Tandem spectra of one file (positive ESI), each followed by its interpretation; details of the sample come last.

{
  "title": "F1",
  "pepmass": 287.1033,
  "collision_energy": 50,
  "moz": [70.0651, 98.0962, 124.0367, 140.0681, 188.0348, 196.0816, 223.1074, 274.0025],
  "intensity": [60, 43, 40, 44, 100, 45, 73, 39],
  "annotation": ["C4H8N+", "C6H12N+", "C4H7NNaO2+", "C5H11NNaO2+", "C5H11NNaO3S+ (C5H9NO lost)", "", "", ""]
}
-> C10H20N2NaO4S+; most likely C10H20N2O4S as [M+Na]+. No structure assigned. (p = 0.80). It comes off at 517 s.
Candidates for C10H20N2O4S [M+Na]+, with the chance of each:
CC(C)C(N)C(=O)NC(CC[S+](C)[O-])C(=O)O 0.27
CC(C)C(NC(=O)C(N)CCS(C)=O)C(=O)O (in silico) 0.07
none of these 0.66

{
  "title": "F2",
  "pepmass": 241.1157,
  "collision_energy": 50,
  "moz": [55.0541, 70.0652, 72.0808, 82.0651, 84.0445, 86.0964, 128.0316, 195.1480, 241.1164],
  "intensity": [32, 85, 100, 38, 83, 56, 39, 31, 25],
  "annotation": ["C4H7+", "C4H8N+", "C4H10N+", "C5H8N+", "C4H6NO+", "C5H12N+", "C3H7NNaO3+", "", "C9H18N2NaO4+ (precursor)"]
}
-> C9H18N2NaO4+; most likely C9H18N2O4 as [M+Na]+. No structure assigned. Likely class: Carboxylic acids and derivatives. (p = 0.83). It comes off at 518 s.

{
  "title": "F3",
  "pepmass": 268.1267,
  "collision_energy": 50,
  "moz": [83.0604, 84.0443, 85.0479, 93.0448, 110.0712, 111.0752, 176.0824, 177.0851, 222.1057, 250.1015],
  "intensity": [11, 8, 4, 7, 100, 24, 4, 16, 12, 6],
  "annotation": ["C4H7N2+", "C4H6NO+", "", "C5H5N2+", "C5H8N3+", "", "C9H10N3O+ (CH9NaO3 lost)", "", "", ""]
}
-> Best ion formula, uncertain: C10H19N3NaO4+. May be an in-source fragment. (p = 0.85) The spectrum may be mixed. It comes off at 518 s.

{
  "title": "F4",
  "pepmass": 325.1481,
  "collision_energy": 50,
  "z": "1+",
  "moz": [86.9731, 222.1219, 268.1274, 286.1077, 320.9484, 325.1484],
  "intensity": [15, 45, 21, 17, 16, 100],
  "annotation": ["", "C9H17N3NaO2+", "C10H19N3NaO4+ (C2H3NO lost)", "", "", "C12H22N4NaO5+ (precursor)"]
}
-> Best ion formula, uncertain: C12H22N4NaO5+. This scan alone may not settle the call. (p = 0.85). It comes off at 518 s.
Candidates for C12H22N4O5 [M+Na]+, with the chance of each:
CC(C)CC(NC(=O)CN)C(=O)NCC(=O)NCC(=O)O 0.20
none of these 0.80

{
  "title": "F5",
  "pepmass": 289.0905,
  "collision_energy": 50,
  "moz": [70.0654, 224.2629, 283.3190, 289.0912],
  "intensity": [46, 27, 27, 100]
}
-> Composition C11H14N4NaO4+; not identified further. This ion alone may not settle the call. It comes off at 517 s.

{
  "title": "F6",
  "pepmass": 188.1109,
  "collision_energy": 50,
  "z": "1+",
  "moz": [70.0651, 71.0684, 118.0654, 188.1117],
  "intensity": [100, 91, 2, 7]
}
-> C8H15N2O3+; most likely C8H14N2O3 as [M+H]+. No structure assigned. What was isolated is the M+1 isotope of that ion. (p = 0.81). It comes off at 517 s.

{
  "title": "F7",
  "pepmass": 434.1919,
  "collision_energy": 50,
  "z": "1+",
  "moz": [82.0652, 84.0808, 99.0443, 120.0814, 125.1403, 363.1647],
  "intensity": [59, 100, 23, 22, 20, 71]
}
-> Low-mass fragments fit 99.0443 C5H7O2+, 84.0808 C5H10N+, 82.0652 C5H8N+. Possible markers: 84.0808 (lysine or pipecolate immonium). No formula scored well. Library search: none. It comes off at 516 s.

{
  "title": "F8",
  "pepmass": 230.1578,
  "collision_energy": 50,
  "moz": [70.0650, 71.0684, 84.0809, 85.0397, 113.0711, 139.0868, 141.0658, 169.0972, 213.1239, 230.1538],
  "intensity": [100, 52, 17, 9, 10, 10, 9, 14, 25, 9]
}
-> Composition C11H21N2O3+; not identified further. What was isolated is the M+1 isotope of that ion. (p = 0.92) The spectrum may be mixed. It comes off at 519 s.

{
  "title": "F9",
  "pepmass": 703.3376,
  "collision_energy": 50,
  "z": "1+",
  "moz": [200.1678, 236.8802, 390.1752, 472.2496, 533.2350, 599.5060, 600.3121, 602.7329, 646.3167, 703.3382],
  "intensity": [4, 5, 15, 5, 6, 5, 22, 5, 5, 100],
  "annotation": ["", "", "", "C17H35N7NaO7+", "", "", "", "", "C28H45N7NaO9+ (C2H3NO lost)", "C30H48N8NaO10+ (precursor)"]
}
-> C30H48N8NaO10+; most likely C30H48N8O10 as [M+Na]+. No structure assigned. This scan alone may not settle the call. (p = 0.79). It comes off at 519 s.

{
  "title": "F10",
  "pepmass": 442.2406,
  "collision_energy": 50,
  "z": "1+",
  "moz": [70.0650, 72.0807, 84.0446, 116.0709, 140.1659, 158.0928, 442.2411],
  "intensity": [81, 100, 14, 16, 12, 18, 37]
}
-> Tentative formulas, best first: C26H36NO3S+ (score 0.86, explains 78%). If right, neutral C26H35NO3S, [M+H]+. Under C26H36NO3S+: fragment formulas: 116.0709 C5H10NO2+, 84.0446 C4H6NO+, 72.0807 C4H10N+, 70.0650 C4H8N+. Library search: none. It comes off at 518 s.

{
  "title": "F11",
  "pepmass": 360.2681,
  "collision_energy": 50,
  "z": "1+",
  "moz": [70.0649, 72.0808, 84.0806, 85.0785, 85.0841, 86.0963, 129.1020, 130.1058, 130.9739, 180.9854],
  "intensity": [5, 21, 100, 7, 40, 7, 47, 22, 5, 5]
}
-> Best ion formula, uncertain: C17H35N4O4+. What was isolated is the M+1 isotope of that ion. (p = 0.83). It comes off at 518 s.

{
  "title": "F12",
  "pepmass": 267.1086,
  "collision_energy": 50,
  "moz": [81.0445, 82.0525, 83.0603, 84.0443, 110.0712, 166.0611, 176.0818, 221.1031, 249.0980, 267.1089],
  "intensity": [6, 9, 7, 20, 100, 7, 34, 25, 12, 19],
  "annotation": ["C4H5N2+", "", "C4H7N2+", "C4H6NO+", "C5H8N3+", "C7H8N3O2+", "C9H10N3O+ (C2H5NO3 lost)", "C10H13N4O2+ (CH2O2 lost)", "C11H13N4O3+ (H2O lost)", "C11H15N4O4+ (precursor)"]
}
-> Tentatively O=C1CCC(C(=O)NC(Cc2cnc[nH]2)C(=O)O)N1 or a related isomer (C11H14N4O4, [M+H]+). (p = 0.52). It comes off at 518 s.
Candidates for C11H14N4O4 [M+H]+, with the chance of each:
O=C1CCC(C(=O)NC(Cc2cnc[nH]2)C(=O)O)N1 0.36
none of these 0.64

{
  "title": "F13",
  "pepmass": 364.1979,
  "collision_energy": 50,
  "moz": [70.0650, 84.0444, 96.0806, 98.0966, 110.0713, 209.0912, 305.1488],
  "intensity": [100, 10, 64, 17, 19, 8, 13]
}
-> Tentative formulas, best first: C17H26N5O4+ (score 0.67, explains 100%). If right, neutral C17H25N5O4, [M+H]+. Under C17H26N5O4+: assigned ions: 305.1488 C16H21N2O4+, 209.0912 C10H13N2O3+, 110.0713 C5H8N3+, 98.0966 C6H12N+, 96.0806 C6H10N+, 84.0444 C4H6NO+, 70.0650 C4H8N+. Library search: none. It comes off at 516 s.

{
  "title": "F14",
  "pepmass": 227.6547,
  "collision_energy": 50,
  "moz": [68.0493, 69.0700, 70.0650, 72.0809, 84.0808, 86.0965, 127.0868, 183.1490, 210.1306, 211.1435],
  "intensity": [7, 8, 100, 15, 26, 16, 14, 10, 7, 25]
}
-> No formula scored well. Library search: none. It comes off at 517 s.

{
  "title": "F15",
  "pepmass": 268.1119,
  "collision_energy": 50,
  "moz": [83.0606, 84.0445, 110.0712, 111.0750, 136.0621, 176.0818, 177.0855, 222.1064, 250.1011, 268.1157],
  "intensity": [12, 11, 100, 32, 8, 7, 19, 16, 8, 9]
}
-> Tentatively O=C1CCC(C(=O)NC(Cc2cnc[nH]2)C(=O)O)N1 or a related isomer (C11H14N4O4, [M+H]+). What was isolated is the M+1 isotope of that ion. (p = 0.57). It comes off at 519 s.

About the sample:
Sample origin: Escherichia coli
Mass spectrometer: Thermo Orbitrap Exploris 240
Run details: time: 4 h; dose: 4x MIC; strain: clinical isolate; material: culture supernatant
Project: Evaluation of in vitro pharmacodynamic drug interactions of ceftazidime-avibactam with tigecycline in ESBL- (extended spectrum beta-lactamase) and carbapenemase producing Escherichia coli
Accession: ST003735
